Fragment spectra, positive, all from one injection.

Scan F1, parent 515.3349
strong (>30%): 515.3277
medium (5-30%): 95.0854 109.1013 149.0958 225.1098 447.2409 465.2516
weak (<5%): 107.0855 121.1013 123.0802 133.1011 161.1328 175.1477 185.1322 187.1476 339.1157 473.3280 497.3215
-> Small ions: 161.1328 C12H17+, 133.1011 C10H13+, 121.1013 C9H13+, 109.1013 C8H13+, 107.0855 C8H11+, 95.0854 C7H11+. Eluted at 277 s.

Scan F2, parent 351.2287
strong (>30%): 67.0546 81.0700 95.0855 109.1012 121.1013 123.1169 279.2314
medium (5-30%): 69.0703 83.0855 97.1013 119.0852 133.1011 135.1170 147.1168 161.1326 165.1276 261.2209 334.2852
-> Small ions: 165.1276 C11H17O+, 161.1326 C12H17+, 147.1168 C11H15+, 135.1170 C10H15+, 133.1011 C10H13+, 123.1169 C9H15+, 121.1013 C9H13+, 119.0852 C9H11+, 109.1012 C8H13+, 97.1013 C7H13+, 95.0855 C7H11+, 83.0855 C6H11+, 81.0700 C6H9+, 69.0703 C5H9+, 67.0546 C5H7+. Ranked ion formulas (unconfirmed): C19H31N2O4+ 0.22. Eluted at 278 s.

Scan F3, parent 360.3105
strong (>30%): 67.0546 [C5H7+] 81.0700 [C6H9+] 95.0855 [C7H11+] 109.1011 [C8H13+] 123.1166 [C9H15+] 261.2206 [C18H29O+] 279.2312 [C18H31O2+] 280.2356 297.2422 [C18H33O3+]
medium (5-30%): 93.0699 [C7H9+] 107.0853 [C8H11+] 121.1008 [C9H13+] 135.1167 [C10H15+] 147.1169 [C11H15+] 161.1324 [C12H17+] 163.0753 173.1173 [C9H17O3+] 243.2105 [C18H27+]
-> Ion C20H42NO4+, likely [M+NH4]+ of C20H38O4; structure open. Eluted at 278 s.

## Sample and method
Organism or sample type: Mus musculus
Acquired on: Q Exactive
Strain: C57BL/6N
Material: feces
Method: C18 UHPLC, Q Exactive, positive mode
Study: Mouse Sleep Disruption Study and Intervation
Tags: Sleep Disruption
